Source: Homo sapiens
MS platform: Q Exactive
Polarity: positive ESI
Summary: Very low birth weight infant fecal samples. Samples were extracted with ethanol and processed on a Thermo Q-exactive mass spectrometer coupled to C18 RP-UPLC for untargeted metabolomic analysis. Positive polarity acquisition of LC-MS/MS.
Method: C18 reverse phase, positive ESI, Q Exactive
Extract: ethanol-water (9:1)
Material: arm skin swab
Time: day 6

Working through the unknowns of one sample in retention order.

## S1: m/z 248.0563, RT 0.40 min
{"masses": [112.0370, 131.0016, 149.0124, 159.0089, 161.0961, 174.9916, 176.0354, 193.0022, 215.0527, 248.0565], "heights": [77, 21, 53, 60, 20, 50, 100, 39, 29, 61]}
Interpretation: No confident formula. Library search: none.

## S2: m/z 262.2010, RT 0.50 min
{"masses": [86.0603, 97.0649, 99.0443, 104.1072, 141.0910, 173.0116, 215.0584, 230.0820, 244.0932, 262.2013], "heights": [17, 73, 25, 38, 75, 25, 21, 27, 28, 100], "ann": ["C4H8NO+", "C6H9O+", "C5H7O2+", "C5H14NO+", "C8H13O2+", "", "", "", "", "precursor"]}
Interpretation: Likely formula C13H28NO4 ([M]+, ion C13H28NO4+). Confidence 0.71.

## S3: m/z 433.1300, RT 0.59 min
{"masses": [55.0184, 72.0448, 72.0812, 136.0429, 140.0682, 154.0533, 155.0562, 208.0638, 280.0842, 433.1287], "heights": [9, 12, 3, 10, 7, 100, 3, 31, 8, 17], "ann": ["C3H3O+", "C3H6NO+", "", "C4H10NO2S+", "", "C4H12NO3S+", "", "C7H14NO4S+", "C10H18NO6S+", "precursor"]}
Interpretation: Likely formula C14H28N2O9S2 ([M+H]+, ion C14H29N2O9S2+). Confidence 0.78.
Ranked candidates for C14H28N2O9S2 [M+H]+: 13% CC(C)(CS(=O)(=O)O)NC(=O)CCOCCC(=O)NC(C)(C)CS(=O)(=O)O (in silico); 87% not listed

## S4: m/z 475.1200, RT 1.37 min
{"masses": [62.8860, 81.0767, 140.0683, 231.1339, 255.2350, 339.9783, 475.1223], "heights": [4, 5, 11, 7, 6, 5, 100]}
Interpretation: Composition C21H24NaO11+; not identified further. This ion alone may not settle the call.

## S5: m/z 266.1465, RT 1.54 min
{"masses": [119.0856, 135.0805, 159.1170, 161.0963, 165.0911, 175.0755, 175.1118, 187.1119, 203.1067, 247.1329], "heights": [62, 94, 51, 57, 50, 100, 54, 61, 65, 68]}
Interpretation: Ion formula probably C15H21O4+. What was isolated is the M+1 isotope of that ion. Confidence 0.86.

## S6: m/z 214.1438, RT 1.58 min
{"masses": [95.0492, 107.0857, 109.0648, 139.0390, 151.0390, 153.0910, 174.0257, 179.1069, 183.0309, 197.0123], "heights": [73, 47, 57, 70, 75, 83, 52, 53, 100, 48], "ann": ["C6H7O+", "C8H11+", "C7H9O+", "", "", "C9H13O2+ (C2H7NO lost)", "", "C11H15O2+ (H2O + NH3 lost)", "", ""]}
Interpretation: Composition C11H20NO3+; not identified further. Confidence 1.00.

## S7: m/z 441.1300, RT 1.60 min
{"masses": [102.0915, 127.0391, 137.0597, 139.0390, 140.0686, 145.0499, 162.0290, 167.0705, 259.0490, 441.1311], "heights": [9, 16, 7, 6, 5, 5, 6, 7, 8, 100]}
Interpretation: No confident formula. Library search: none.

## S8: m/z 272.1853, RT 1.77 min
{"masses": [58.0656, 81.0700, 95.0492, 99.0441, 123.1169, 153.0912, 181.0495, 199.0599, 237.1123, 272.1854], "heights": [92, 16, 16, 20, 29, 17, 20, 15, 30, 100], "ann": ["C3H8N+", "C6H9+", "C6H7O+", "C5H7O2+", "C9H15+", "C9H13O2+", "", "", "", "precursor"]}
Interpretation: Ion formula probably C14H26NO4+. Confidence 0.79.

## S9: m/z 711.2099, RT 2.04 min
{"masses": [139.0390, 181.0497, 203.0319, 351.1793, 353.1946, 367.1706, 367.2121, 549.1584, 550.1628, 711.2079], "heights": [11, 9, 12, 9, 11, 23, 11, 100, 35, 42], "ann": ["C7H7O3+", "C9H9O4+", "C9H8NaO4+", "", "", "", "C20H31O6+", "C24H30NaO13+", "", "precursor"]}
Interpretation: Ion formula probably C30H40NaO18+. Confidence 0.59.
Ranked candidates for C30H40O18 [M+Na]+: 15% C=CC1C(OC2OC(CO)C(O)C(O)C2O)OC=C(C(=O)O)C1CCOC(=O)c1ccc(OC2OC(CO)C(O)C(O)C2O)c(OC)c1; 85% not listed

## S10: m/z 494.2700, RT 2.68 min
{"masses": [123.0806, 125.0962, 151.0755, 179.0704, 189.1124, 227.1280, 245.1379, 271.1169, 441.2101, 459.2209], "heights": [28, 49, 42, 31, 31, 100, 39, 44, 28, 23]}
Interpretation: No confident formula. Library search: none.

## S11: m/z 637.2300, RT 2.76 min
{"masses": [69.0339, 95.0494, 107.0860, 119.0857, 129.0547, 137.0595, 201.1274, 261.1489, 440.1432, 637.2245], "heights": [100, 14, 15, 13, 12, 12, 61, 23, 14, 55], "ann": ["C4H5O+", "C6H7O+", "C8H11+", "C9H11+", "C6H9O3+", "C8H9O2+", "C14H17O+", "C16H21O3+", "C22H25NaO8+•", "precursor"]}
Interpretation: Likely formula C32H38O12 ([M+Na]+, ion C32H38NaO12+). A better scan would help confirm this. Confidence 0.71.
Ranked candidates for C32H38O12 [M+Na]+: 12% buddlenol C, COc1cc(C(O)C(CO)Oc2c(OC)cc(C3OCC4C(c5cc(OC)c(O)c(OC)c5)OCC34)cc2OC)ccc1O; 88% not listed

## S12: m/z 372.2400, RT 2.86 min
{"masses": [81.0701, 95.0856, 99.0441, 107.0856, 123.0806, 125.0962, 127.1118, 155.1066, 291.1952, 309.2051], "heights": [63, 58, 100, 59, 54, 78, 64, 65, 59, 68], "ann": ["C6H9+", "C7H11+", "C5H7O2+", "C8H11+", "", "C8H13O+", "C8H15O+", "C9H15O2+", "C18H27O3+ (CH7NO3 lost)", "C18H29O4+ (CH5NO2 lost)"]}
Interpretation: Ion formula probably C19H34NO6+. Confidence 0.59.

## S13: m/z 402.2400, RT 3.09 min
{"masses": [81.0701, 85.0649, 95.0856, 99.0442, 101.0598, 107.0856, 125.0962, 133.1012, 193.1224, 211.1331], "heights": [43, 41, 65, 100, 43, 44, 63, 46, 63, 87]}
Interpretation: Low-mass fragments fit 133.1012 C10H13+, 107.0856 C8H11+, 95.0856 C7H11+, 81.0701 C6H9+. Candidate ion formulas, none certain: C20H37NO5P+ 0.13. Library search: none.

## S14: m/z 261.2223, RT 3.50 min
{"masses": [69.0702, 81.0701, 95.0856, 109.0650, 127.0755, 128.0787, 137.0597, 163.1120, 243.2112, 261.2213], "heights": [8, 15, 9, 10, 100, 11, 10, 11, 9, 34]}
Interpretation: Composition C18H29O+; not identified further. Much of the strong signal is not assigned to this ion.

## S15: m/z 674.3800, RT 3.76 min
{"masses": [59.0496, 83.0857, 89.0598, 97.1013, 107.0855, 117.0910, 125.0962, 133.0861, 189.1124, 227.1279], "heights": [100, 21, 40, 44, 23, 39, 49, 24, 34, 89], "ann": ["C3H7O+", "C6H11+", "", "C7H13+", "C8H11+", "C6H13O2+", "C8H13O+", "", "", ""]}
Interpretation: Ion formula probably C31H53N7NaO8+. The call may need more than this one scan. Confidence 0.64.

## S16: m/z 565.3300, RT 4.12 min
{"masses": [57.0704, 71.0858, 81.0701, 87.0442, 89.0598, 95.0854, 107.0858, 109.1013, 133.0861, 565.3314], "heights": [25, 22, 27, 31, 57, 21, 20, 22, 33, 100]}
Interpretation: Low-mass fragments fit 109.1013 C8H13+, 107.0858 C8H11+, 95.0854 C7H11+, 89.0598 C4H9O2+, 87.0442 C4H7O2+, 81.0701 C6H9+, 71.0858 C5H11+, 57.0704 C4H9+. Possible markers: 89.0598 (polyethylene glycol unit). Candidate ion formulas, none certain: C31H50O7P+ 0.26. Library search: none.

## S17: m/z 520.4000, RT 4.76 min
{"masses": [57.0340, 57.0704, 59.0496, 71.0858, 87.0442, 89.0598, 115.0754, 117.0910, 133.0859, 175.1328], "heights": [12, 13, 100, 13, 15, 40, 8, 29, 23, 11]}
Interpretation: Low-mass fragments fit 89.0598 C4H9O2+, 87.0442 C4H7O2+, 71.0858 C5H11+, 59.0496 C3H7O+, 57.0704 C4H9+, 57.0340 C3H5O+. Possible markers: 89.0598 (polyethylene glycol unit). No confident formula. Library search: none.

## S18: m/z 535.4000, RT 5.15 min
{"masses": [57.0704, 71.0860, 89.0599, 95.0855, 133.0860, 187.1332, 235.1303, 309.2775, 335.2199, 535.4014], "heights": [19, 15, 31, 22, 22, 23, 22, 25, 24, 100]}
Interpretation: Low-mass fragments fit 95.0855 C7H11+, 89.0599 C4H9O2+, 71.0860 C5H11+, 57.0704 C4H9+. Possible markers: 89.0599 (polyethylene glycol unit). No confident formula. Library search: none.

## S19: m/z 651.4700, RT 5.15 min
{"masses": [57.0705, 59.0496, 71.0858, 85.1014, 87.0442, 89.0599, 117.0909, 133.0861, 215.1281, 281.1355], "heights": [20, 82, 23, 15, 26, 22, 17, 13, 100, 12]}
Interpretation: Low-mass fragments fit 89.0599 C4H9O2+, 87.0442 C4H7O2+, 85.1014 C6H13+, 71.0858 C5H11+, 59.0496 C3H7O+, 57.0705 C4H9+. Possible markers: 89.0599 (polyethylene glycol unit). Candidate ion formulas, none certain: C33H68N2O8P+ 0.12. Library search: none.

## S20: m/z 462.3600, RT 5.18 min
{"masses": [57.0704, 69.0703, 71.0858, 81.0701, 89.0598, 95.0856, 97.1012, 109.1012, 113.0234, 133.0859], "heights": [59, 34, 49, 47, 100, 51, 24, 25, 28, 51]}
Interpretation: Low-mass fragments fit 113.0234 C5H5O3+, 109.1012 C8H13+, 97.1012 C7H13+, 95.0856 C7H11+, 89.0598 C4H9O2+, 81.0701 C6H9+, 71.0858 C5H11+, 69.0703 C5H9+, 57.0704 C4H9+. Possible markers: 89.0598 (polyethylene glycol unit). No confident formula. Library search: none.

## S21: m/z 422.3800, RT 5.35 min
{"masses": [57.0704, 71.0858, 85.1013, 89.0598, 107.0703, 133.0859, 177.1121, 180.9896, 195.1227, 405.3570], "heights": [25, 25, 17, 100, 8, 40, 8, 11, 38, 21], "ann": ["C4H9+", "C5H11+", "C6H13+", "", "C4H11O3+", "", "", "", "C8H19O5+", "C23H49O5+ (NH3 lost)"]}
Interpretation: [M+NH4]+ of C23H48O5; a weak lead is 2-[2-[2-(2-pentadecoxyethoxy)ethoxy]ethoxy]ethanol, CCCCCCCCCCCCCCCOCCOCCOCCOCCO or something close to it. Confidence 0.52.
Ranked candidates for C23H48O5 [M+NH4]+: 52% 2-[2-[2-(2-pentadecoxyethoxy)ethoxy]ethoxy]ethanol, CCCCCCCCCCCCCCCOCCOCCOCCOCCO; 48% not listed

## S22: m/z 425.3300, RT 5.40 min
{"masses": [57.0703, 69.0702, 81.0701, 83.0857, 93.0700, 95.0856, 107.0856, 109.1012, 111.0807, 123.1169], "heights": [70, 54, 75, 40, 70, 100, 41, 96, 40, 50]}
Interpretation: Low-mass fragments fit 123.1169 C9H15+, 109.1012 C8H13+, 107.0856 C8H11+, 95.0856 C7H11+, 93.0700 C7H9+, 83.0857 C6H11+, 81.0701 C6H9+, 69.0702 C5H9+, 57.0703 C4H9+. No confident formula. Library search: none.

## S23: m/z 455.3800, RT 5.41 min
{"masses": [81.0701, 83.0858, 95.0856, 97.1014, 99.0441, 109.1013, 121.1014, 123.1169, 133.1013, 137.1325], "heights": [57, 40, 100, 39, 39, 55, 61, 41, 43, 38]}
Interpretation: Low-mass fragments fit 137.1325 C10H17+, 133.1013 C10H13+, 123.1169 C9H15+, 121.1014 C9H13+, 109.1013 C8H13+, 97.1014 C7H13+, 95.0856 C7H11+, 83.0858 C6H11+, 81.0701 C6H9+. No confident formula. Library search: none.

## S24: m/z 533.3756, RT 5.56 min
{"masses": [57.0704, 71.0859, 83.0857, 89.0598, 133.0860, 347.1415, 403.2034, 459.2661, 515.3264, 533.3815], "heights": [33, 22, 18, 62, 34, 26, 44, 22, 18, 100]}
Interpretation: Low-mass fragments fit 89.0598 C4H9O2+, 83.0857 C6H11+, 71.0859 C5H11+, 57.0704 C4H9+. Possible markers: 89.0598 (polyethylene glycol unit). No confident formula. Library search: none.

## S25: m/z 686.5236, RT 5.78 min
{"masses": [57.0704, 59.0496, 71.0858, 73.0287, 81.0700, 87.0441, 89.0598, 95.0856, 97.1012, 227.1280], "heights": [30, 100, 33, 28, 39, 40, 50, 52, 37, 53], "ann": ["C4H9+", "C3H7O+", "C5H11+", "C3H5O2+", "C6H9+", "C4H7O2+", "", "C7H11+", "C7H13+", "C12H19O4+"]}
Interpretation: Ion formula probably C38H72NO9+.

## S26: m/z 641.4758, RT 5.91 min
{"masses": [57.0340, 57.0705, 59.0497, 73.0288, 81.0701, 87.0442, 89.0599, 95.0858, 115.0755, 163.1114], "heights": [55, 14, 100, 22, 23, 33, 46, 14, 23, 24], "ann": ["C3H5O+", "C4H9+", "C3H7O+", "C3H5O2+", "C6H9+", "C4H7O2+", "", "C7H11+", "C6H11O2+", "C11H15O+"]}
Interpretation: Ion formula probably C38H66NaO6+. This ion alone may not settle the call. Confidence 0.73.

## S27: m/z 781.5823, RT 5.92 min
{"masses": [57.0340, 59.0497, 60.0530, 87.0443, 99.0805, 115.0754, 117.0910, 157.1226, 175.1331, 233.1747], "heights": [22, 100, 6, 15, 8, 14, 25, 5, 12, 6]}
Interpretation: Low-mass fragments fit 87.0443 C4H7O2+, 59.0497 C3H7O+, 57.0340 C3H5O+. No confident formula. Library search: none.

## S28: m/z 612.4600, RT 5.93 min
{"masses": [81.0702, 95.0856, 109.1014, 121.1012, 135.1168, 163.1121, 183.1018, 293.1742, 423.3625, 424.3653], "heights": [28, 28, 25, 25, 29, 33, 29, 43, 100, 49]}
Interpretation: Low-mass fragments fit 135.1168 C10H15+, 121.1012 C9H13+, 109.1014 C8H13+, 95.0856 C7H11+, 81.0702 C6H9+. No confident formula. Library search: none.

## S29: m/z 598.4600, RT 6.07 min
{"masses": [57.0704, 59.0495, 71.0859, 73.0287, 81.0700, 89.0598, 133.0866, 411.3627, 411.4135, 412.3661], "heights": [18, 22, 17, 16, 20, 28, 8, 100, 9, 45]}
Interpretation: Low-mass fragments fit 133.0866 C6H13O3+, 89.0598 C4H9O2+, 81.0700 C6H9+, 73.0287 C3H5O2+, 71.0859 C5H11+, 59.0495 C3H7O+, 57.0704 C4H9+. Possible markers: 89.0598 (polyethylene glycol unit). No confident formula. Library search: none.

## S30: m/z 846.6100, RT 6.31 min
{"masses": [57.0340, 59.0497, 87.0442, 99.0801, 101.0964, 108.0856, 115.0754, 117.0908, 153.9483, 157.1226], "heights": [25, 100, 26, 5, 5, 5, 11, 17, 5, 10], "ann": ["C3H5O+", "C3H7O+", "C4H7O2+", "C6H11O+", "C6H13O+", "", "C6H11O2+", "C6H13O2+", "", "C9H17O2+"]}
Interpretation: Ion formula probably C42H88NO15+. Confidence 0.61.
Ranked candidates for C42H84O15 [M+NH4]+: 7% CC(O)COC(C)COC(C)COC(C)COC(C)COC(C)COC(C)COC(C)COC(C)COC(C)COC(C)COC(C)COC(C)COCC1CO1 (in silico); 3% CC(CO)OCC(C)OCC(C)OCC(C)OCC(C)OCC(C)OCC(C)OCC(C)OCC(C)OCC(C)OCC(C)OCC(C)OCC(C)OCC1CO1 (in silico); 90% not listed

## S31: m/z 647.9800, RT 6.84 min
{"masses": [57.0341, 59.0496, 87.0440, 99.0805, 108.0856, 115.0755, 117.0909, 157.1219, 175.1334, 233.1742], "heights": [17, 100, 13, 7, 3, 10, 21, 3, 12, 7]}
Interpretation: Low-mass fragments fit 87.0440 C4H7O2+, 59.0496 C3H7O+, 57.0341 C3H5O+. No confident formula. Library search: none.

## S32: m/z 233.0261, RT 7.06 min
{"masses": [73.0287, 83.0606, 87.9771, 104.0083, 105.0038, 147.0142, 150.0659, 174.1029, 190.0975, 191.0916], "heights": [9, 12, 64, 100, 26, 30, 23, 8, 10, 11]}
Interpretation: Low-mass fragments fit 73.0287 C3H5O2+. No confident formula. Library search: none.

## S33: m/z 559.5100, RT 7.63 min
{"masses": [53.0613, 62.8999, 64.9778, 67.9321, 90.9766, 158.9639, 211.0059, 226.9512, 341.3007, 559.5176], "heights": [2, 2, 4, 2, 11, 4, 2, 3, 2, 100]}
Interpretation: Likely inorganic or metal-containing ion. Confidence 0.80.

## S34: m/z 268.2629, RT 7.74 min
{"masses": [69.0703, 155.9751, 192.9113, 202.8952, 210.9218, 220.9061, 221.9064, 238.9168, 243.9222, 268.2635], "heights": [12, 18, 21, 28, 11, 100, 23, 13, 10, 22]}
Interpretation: Ion formula probably C17H34NO+. A better scan would help confirm this. Much of the strong signal is not assigned to this ion.

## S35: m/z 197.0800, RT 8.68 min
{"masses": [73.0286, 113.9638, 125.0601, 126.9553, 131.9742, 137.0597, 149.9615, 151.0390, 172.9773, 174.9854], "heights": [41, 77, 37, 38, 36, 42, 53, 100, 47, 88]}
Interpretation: Ion formula probably C10H13O4+.
